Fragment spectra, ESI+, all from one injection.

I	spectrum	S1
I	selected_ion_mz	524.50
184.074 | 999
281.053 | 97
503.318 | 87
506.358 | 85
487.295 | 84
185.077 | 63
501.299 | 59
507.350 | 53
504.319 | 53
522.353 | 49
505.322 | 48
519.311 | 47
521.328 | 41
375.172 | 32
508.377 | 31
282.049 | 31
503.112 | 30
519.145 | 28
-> Reads as siloxane background ion. A better scan would help confirm this. RT 1153 s.

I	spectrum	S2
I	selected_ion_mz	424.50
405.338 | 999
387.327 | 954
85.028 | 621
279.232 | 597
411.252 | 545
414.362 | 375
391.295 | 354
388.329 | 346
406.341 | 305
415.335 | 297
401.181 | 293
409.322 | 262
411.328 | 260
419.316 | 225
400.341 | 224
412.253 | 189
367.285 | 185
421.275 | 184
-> Reads as siloxane background ion. A better scan would help confirm this. RT 1155 s.

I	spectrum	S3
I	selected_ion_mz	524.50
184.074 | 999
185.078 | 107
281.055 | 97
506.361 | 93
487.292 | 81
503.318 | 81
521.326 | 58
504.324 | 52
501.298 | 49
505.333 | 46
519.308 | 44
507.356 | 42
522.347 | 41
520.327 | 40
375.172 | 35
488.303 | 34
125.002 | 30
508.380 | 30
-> Reads as siloxane background ion. A better scan would help confirm this. RT 1153 s.

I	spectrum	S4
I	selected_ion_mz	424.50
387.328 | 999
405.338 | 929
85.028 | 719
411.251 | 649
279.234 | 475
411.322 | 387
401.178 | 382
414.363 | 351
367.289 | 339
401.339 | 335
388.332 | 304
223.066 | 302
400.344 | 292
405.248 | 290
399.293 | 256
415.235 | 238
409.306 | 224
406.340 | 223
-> Reads as siloxane background ion. A better scan would help confirm this. RT 1153 s.

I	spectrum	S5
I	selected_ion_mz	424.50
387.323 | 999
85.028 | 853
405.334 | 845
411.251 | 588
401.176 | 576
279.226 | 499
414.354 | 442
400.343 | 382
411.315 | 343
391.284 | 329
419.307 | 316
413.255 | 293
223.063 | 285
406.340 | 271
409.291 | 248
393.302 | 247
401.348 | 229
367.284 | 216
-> Reads as siloxane background ion. A better scan would help confirm this. RT 1153 s.

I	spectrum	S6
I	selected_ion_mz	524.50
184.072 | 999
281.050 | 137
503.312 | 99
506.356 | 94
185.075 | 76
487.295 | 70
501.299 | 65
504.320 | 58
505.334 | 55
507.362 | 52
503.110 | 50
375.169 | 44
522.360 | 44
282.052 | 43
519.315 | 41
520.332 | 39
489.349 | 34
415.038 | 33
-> Reads as siloxane background ion. A better scan would help confirm this. RT 1154 s.

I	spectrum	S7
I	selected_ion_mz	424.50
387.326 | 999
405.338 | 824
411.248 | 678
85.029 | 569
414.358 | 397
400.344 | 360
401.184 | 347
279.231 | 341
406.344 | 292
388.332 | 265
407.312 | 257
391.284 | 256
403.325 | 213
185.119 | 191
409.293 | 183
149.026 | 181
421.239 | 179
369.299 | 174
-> Reads as siloxane background ion. A better scan would help confirm this. RT 1154 s.

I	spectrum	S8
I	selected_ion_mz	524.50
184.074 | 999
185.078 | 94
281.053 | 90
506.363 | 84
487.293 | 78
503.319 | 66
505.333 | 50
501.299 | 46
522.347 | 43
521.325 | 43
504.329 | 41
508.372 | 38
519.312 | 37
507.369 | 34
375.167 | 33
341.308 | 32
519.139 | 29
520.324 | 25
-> Reads as siloxane background ion. A better scan would help confirm this. RT 1152 s.

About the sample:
Organism or sample type: Homo sapiens
Instrument: TripleTOF 5600+
Method: SWATH positive mode
Clinical group: NASH with hepatocellular carcinoma
Material: serum
Title: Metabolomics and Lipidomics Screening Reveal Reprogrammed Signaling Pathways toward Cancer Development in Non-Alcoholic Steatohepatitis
